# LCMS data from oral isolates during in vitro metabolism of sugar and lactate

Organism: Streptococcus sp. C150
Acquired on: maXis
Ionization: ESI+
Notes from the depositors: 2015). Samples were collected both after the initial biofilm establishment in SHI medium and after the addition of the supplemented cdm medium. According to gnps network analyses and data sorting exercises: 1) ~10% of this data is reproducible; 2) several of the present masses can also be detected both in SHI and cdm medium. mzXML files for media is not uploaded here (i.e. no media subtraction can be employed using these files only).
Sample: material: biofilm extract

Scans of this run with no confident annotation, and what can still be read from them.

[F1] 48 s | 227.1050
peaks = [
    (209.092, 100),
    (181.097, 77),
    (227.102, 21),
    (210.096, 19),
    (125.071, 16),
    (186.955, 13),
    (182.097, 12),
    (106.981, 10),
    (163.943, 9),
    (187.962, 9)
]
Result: Ion formula probably C10H15N2O4+. A better scan would help confirm this.
Peaks: 227.102 precursor; 209.092 C10H13N2O3+ (H2O lost); 181.097 C9H13N2O2+ (CH2O2 lost); 125.071 C6H9N2O+

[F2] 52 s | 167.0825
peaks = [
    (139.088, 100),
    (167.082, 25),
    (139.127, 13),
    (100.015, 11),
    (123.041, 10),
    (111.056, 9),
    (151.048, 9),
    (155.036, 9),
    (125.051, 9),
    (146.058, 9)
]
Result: Ion formula probably C8H11N2O2+.
Peaks: 167.082 precursor; 139.088 C7H11N2O+ (CO lost); 111.056 C5H7N2O+ (C3H4O lost)
Possible structures for C8H10N2O2 [M+H]+ (probability): CN=C1C=C(NC)C(O)=CC1=O: 0.12; N-(1-ethyl-2-oxo-3-pyridinyl)formamide, CCn1cccc(NC=O)c1=O: 0.09; not listed: 0.79

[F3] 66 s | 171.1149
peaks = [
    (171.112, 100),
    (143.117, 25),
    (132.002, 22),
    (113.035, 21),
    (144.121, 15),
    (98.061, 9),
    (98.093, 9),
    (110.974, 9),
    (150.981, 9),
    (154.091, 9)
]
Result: Ion formula probably C8H15N2O2+.

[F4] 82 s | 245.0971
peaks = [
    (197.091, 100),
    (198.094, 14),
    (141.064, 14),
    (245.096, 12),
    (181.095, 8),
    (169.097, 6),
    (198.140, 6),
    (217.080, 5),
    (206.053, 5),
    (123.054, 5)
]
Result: C10H17N2O3S+; most likely C10H16N2O3S as [M+H]+. No structure assigned. A better scan would help confirm this.
Peaks: 245.096 precursor; 197.091 C9H13N2O3+ (CH4S lost); 181.095 C9H13N2O2+ (CH4OS lost); 169.097 C8H13N2O2+ (C2H4OS lost); 141.064 C6H9N2O2+; 123.054 C6H7N2O+
Possible structures for C10H16N2O3S [M+H]+ (probability): CSCCC1NC(=O)C2CC(O)CN2C1=O: 0.43; not listed: 0.57

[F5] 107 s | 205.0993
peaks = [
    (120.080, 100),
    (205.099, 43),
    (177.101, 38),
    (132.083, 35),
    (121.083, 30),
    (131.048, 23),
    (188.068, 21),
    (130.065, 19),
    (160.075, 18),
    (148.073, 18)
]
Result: C11H13N2O2+; most likely C11H12N2O2 as [M+H]+. No structure assigned.
Peaks: 205.099 precursor; 188.068 C11H10NO2+ (NH3 lost); 177.101 C10H13N2O+ (CO lost); 160.075 C10H10NO+ (CH3NO lost); 131.048 C9H7O+ (C2H6N2O lost); 130.065 C9H8N+ (C2H5NO2 lost); 120.080 C8H10N+ (C3H3NO2 lost)
Possible structures (probability): Glycyl-phenylalanine, NCC(=O)NC(Cc1ccccc1)C(=O)O as [M+H-H2O]+: 0.07; O=C1CNC(=O)C(Cc2ccccc2)N1 as [M+H]+: 0.04; not listed: 0.89

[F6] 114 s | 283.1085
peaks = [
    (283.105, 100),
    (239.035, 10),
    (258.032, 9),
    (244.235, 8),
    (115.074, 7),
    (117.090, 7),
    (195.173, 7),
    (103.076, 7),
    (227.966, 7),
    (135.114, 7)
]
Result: Composition C14H16N2NaO3+; not identified further. This ion alone may not settle the call.

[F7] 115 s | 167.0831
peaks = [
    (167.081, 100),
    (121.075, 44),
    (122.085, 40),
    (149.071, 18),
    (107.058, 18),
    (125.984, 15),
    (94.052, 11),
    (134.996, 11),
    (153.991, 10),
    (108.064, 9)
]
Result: C8H11N2O2+; most likely C8H10N2O2 as [M+H]+. No structure assigned.
Peaks: 167.081 precursor; 149.071 C8H9N2O+ (H2O lost); 121.075 C7H9N2+ (CH2O2 lost); 107.058 C6H7N2+ (C2H4O2 lost)
Possible structures for C8H10N2O2 [M+H]+ (probability): 5,7,8,9-tetrahydrooxepino[3,4-b]pyrazin-8-ol, OC1COCc2nccnc2C1: 0.12; [(7S)-7,8-dihydro-5H-pyrano[3,4-b]pyrazin-7-yl]methanol, OCC1Cc2nccnc2CO1: 0.05; 2-(2-amino-3-methyl-4-pyridinyl)acetic acid, Cc1c(CC(=O)O)ccnc1N: 0.04; not listed: 0.79

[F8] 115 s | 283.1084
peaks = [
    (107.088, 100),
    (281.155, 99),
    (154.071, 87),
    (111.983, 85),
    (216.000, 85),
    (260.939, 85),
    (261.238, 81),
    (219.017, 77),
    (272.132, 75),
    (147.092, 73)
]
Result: Ion formula probably C14H16N2NaO3+. This ion alone may not settle the call.
